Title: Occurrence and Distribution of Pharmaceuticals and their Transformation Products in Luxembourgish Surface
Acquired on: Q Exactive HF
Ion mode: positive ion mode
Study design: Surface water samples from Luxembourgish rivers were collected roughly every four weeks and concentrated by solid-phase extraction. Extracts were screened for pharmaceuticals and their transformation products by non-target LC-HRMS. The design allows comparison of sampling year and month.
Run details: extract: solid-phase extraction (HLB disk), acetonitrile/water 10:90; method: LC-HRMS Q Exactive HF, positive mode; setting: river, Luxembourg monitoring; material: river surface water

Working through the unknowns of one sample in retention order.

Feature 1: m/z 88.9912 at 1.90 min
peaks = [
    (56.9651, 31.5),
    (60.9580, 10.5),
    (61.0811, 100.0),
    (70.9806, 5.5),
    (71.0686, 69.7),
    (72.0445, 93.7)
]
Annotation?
Reads as inorganic or metal-containing ion. This scan alone may not settle the call. (p = 0.74)

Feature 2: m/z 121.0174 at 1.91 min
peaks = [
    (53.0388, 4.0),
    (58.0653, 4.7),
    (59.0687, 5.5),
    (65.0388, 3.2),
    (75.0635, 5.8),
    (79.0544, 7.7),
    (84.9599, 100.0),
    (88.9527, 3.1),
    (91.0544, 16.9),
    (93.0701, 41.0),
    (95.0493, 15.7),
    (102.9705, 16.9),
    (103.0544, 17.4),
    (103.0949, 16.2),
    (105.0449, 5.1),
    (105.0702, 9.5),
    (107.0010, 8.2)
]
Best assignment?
Reads as calcium adduct ion (CaC3H8NNa+). This scan alone may not settle the call. (p = 0.80)

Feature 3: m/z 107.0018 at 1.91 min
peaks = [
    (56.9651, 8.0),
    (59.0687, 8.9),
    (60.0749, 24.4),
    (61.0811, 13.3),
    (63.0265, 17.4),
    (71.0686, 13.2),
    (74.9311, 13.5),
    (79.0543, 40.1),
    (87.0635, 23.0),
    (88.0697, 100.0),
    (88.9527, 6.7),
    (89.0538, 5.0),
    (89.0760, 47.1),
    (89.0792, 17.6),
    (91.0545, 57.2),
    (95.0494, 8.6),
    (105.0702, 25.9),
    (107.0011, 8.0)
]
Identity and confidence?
Reads as inorganic or metal-containing ion. This scan alone may not settle the call. (p = 0.78)

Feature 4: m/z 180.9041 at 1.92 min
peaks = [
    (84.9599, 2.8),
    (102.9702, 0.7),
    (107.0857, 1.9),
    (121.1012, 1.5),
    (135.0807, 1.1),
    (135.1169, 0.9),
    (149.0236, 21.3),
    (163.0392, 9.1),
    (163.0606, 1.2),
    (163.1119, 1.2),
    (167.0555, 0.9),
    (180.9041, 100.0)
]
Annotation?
No annotation.

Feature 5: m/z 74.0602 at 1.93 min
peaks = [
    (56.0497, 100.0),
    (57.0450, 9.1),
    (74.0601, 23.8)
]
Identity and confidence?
Composition C3H8NO+; not identified further. Possibly formed in the source. (p = 1.00).
Fragment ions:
  m/z 56.0497 C3H6N+ loss of H2O
  m/z 74.0601 C3H8NO+ precursor

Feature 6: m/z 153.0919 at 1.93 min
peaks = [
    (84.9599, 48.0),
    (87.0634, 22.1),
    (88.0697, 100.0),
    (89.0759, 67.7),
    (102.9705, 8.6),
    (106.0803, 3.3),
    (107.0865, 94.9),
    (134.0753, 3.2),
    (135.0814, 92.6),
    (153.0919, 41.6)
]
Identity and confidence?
Best ion formula, uncertain: C9H13O2+. This scan alone may not settle the call. Much of the strong signal is not assigned to this ion.

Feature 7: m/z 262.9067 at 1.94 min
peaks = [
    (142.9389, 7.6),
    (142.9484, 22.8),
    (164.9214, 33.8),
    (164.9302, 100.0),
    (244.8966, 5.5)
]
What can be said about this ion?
Reads as inorganic or metal-containing ion. (p = 0.80)

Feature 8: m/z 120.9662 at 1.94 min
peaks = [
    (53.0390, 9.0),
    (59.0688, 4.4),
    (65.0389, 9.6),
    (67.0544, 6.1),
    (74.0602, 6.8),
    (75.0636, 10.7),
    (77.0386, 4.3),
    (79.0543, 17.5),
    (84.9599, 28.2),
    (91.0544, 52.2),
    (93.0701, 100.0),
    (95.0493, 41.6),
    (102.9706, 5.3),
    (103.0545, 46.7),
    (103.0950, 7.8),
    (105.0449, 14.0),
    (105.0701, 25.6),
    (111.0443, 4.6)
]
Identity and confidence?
No confident match or formula.

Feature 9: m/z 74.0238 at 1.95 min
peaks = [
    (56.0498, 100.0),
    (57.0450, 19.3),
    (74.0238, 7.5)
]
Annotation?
Composition C2H4NO2+; not identified further. Possibly formed in the source.

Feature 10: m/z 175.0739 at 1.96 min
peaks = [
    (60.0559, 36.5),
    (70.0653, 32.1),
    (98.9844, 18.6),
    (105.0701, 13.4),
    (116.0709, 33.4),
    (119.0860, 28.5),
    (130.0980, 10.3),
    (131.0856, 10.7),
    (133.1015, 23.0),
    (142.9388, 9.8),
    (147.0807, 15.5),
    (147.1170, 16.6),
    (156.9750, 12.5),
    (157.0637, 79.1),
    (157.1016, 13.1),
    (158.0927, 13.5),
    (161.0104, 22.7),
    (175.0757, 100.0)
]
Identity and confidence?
Losses from the precursor: H2O to 157.0637. Fragments with one fitting formula: 131.0856 C10H11+, 119.0860 C9H11+, 105.0701 C8H9+, 70.0653 C4H8N+.

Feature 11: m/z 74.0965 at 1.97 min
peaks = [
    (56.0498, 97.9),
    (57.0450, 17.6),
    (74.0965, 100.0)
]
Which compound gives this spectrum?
Best ion formula, uncertain: C4H12N+.

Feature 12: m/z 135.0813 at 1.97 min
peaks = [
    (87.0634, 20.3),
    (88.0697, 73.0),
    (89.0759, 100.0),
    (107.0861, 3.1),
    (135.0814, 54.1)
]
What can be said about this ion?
Best ion formula, uncertain: C9H11O+. This scan alone may not settle the call.

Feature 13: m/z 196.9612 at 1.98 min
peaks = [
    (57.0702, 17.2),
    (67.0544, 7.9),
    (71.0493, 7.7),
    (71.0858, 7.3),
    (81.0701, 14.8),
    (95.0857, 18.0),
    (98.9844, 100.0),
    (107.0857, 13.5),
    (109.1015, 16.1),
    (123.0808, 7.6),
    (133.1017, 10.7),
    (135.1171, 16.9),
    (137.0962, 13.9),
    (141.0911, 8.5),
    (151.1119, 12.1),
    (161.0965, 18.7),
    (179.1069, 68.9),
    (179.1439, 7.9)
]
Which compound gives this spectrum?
Possibly a dimer of the ion at 98.9844. Losses from the precursor: H3PO4 to 98.9844.

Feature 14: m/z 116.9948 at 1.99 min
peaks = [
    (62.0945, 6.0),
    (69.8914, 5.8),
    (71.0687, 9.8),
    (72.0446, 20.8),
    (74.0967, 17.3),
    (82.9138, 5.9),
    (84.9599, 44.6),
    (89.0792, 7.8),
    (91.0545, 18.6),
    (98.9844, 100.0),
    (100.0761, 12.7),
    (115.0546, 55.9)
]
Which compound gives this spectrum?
Losses from the precursor: H2O to 98.9844.

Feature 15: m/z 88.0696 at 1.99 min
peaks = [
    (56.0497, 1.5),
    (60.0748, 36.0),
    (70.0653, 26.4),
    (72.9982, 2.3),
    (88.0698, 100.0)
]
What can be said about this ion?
Losses from the precursor: CO to 60.0748.

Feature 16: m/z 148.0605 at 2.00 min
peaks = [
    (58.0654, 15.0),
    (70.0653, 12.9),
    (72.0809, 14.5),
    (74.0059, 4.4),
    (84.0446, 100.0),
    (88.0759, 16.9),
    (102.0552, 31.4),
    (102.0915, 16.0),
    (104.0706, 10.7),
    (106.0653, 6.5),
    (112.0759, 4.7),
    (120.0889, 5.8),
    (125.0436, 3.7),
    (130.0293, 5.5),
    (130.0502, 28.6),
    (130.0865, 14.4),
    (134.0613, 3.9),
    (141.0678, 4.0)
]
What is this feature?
Likely glutamic acid, NC(CCC(=O)O)C(=O)O (C5H9NO4, [M+H]+). (p = 0.80).
Fragment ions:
  m/z 58.0654 C3H8N+ loss of C2H2O4
  m/z 70.0653 C4H8N+ loss of CH2O4
  m/z 84.0446 C4H6NO+ loss of CH2O2 + H2O
  m/z 102.0552 C4H8NO2+ loss of CH2O2
  m/z 104.0706 C4H10NO2+ loss of CO2
  m/z 130.0502 C5H8NO3+ loss of H2O
Possible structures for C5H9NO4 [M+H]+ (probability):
  glutamic acid, NC(CCC(=O)O)C(=O)O 0.80
  other 0.20

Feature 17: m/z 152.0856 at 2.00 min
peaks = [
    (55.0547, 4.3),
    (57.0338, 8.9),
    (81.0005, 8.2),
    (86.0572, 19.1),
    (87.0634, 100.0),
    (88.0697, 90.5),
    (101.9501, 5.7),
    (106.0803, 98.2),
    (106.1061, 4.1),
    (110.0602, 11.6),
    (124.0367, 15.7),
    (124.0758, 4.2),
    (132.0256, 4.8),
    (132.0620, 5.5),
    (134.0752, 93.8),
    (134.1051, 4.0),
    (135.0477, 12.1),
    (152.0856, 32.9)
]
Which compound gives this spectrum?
Losses from the precursor: H2O to 134.0752, CH2O2 to 106.0803, CH2O2 + H2O to 88.0697.

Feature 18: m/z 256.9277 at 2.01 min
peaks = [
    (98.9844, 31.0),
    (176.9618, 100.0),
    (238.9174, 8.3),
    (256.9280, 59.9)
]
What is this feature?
Reads as inorganic or metal-containing ion. (p = 0.80)

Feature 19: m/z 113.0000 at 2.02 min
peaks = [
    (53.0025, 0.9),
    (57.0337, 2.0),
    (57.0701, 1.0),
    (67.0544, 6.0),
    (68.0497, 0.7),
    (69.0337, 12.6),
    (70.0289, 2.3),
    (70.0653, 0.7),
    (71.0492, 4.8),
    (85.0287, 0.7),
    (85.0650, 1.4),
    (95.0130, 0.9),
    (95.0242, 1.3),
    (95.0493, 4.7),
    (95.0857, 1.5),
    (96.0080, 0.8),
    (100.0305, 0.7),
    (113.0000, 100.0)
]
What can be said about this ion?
Unassigned.

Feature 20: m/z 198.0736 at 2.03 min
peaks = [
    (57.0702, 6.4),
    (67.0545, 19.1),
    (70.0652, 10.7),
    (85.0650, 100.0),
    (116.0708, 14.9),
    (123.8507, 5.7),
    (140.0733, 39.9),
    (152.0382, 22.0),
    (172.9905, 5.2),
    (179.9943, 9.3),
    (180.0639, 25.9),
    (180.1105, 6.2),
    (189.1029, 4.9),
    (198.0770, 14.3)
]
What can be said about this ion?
Best ion formula, uncertain: C7H13NNaO4+. (p = 0.59).
Fragment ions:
  m/z 57.0702 C4H9+ loss of C3H4NNaO4
  m/z 67.0545 C5H7+ loss of C2H6NNaO4
  m/z 70.0652 C4H8N+ loss of C3H5NaO4
  m/z 85.0650 C5H9O+ loss of C2H4NNaO3
  m/z 116.0708 C5H10NO2+ loss of C2H3NaO2
  m/z 180.0639 C7H11NNaO3+ loss of H2O

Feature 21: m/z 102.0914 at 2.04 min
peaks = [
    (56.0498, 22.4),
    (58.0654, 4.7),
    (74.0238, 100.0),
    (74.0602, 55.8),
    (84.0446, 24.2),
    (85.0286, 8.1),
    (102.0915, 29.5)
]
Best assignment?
Composition C5H12NO+; not identified further.

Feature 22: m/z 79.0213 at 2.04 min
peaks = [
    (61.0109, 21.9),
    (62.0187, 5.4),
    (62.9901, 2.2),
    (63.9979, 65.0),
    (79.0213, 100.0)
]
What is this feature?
C2H6OS, seen as [M+H]+; assigned to Dimethyl sulfoxide, C[S+](C)[O-]. (p = 0.90).
Fragment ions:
  m/z 61.0109 C2H5S+ loss of H2O
  m/z 79.0213 C2H7OS+ precursor
Possible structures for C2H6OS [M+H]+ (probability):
  Dimethyl sulfoxide, C[S+](C)[O-] 0.90
  other 0.10

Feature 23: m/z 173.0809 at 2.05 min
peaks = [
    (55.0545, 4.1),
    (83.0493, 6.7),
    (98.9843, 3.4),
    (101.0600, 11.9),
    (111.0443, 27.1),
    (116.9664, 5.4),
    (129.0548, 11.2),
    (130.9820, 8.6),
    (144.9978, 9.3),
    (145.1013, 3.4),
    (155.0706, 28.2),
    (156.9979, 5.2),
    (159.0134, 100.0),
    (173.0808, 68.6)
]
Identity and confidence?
Composition C8H13O4+; not identified further. Possibly formed in the source.

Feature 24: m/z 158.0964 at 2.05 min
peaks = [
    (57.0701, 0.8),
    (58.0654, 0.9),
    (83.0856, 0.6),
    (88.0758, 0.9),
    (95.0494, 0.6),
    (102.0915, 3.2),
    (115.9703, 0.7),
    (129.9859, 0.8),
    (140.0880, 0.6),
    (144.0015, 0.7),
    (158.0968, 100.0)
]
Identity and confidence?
No annotation.

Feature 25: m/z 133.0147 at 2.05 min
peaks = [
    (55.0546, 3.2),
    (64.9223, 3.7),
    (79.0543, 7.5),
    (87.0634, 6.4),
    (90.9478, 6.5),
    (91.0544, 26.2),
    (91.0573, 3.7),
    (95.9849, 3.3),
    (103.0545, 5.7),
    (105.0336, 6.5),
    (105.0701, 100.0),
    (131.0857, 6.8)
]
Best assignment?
No confident match or formula.
